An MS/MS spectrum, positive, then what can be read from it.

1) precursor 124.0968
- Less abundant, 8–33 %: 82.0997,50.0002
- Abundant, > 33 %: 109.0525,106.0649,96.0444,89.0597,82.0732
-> Ion formula probably C4H14NO3+. A better scan would help confirm this. Retention 715 s.

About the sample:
Acquired on: Q Exactive HF
Preparation in this study: Reverse phase Acquity HSS T3 column (2.1 x 150 mm, 1.8 um); A water with 0.1% formic acid, B methanol; Q Exactive HF, data dependent MS/MS, positive mode.
Run type: pooled QC
Method: reverse phase, positive mode, data dependent acquisition, Q Exactive HF
Study: Komagataella phaffii metabolites RP MeOH
Repository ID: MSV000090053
